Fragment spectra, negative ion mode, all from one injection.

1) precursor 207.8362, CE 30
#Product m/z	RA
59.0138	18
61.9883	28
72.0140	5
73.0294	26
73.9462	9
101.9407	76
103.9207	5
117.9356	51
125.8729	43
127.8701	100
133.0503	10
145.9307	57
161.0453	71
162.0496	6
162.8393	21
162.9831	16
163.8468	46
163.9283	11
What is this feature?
Likely inorganic or metal-containing ion. Estimated probability 0.80. The spectrum may be mixed. Elutes at 1.7 min.

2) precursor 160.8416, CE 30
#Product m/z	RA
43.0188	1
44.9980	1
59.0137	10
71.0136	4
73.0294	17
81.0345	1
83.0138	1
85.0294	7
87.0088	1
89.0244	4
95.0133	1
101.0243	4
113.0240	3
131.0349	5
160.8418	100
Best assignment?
No formula scored well. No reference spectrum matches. Elutes at 1.7 min.

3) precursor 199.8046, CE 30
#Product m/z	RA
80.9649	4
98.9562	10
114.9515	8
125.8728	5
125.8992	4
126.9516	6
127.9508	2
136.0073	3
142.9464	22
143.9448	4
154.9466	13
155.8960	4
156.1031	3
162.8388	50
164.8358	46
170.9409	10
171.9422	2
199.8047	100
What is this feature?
Likely inorganic or metal-containing ion. Estimated probability 0.80. Elutes at 1.7 min.

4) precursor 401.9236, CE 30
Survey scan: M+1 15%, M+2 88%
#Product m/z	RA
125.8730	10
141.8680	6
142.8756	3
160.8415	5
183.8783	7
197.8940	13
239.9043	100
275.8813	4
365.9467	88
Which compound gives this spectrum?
Likely inorganic or metal-containing ion. Estimated probability 0.80. Elutes at 1.7 min.

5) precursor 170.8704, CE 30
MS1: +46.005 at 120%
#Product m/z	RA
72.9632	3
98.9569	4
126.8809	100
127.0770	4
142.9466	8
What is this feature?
Likely inorganic or metal-containing ion. Estimated probability 0.80. Elutes at 1.7 min.

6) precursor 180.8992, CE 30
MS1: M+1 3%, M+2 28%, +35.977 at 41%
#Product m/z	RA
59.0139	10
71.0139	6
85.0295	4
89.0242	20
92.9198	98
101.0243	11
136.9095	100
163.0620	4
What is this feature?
Likely inorganic or metal-containing ion. Estimated probability 0.80. Elutes at 1.7 min.

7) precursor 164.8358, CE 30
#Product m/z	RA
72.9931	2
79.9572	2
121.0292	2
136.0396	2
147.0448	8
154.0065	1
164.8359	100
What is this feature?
Likely inorganic or metal-containing ion. A better scan would help confirm this. Estimated probability 0.78. Elutes at 1.7 min.

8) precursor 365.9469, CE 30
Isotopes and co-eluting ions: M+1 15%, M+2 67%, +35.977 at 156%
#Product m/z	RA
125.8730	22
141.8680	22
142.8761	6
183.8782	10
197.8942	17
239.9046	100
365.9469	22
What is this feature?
Likely inorganic or metal-containing ion. Estimated probability 0.80. Elutes at 1.7 min.

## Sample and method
Organism or sample type: Mus musculus
MS platform: Thermo Orbitrap Exploris 120
Extract: 80% methanol-water
Treatment: sodium fluoride (gavage)
Strain: C57BL/6J
Dose: 24 mg/kg
Time: 8 weeks
Material: ileal contents
Dataset: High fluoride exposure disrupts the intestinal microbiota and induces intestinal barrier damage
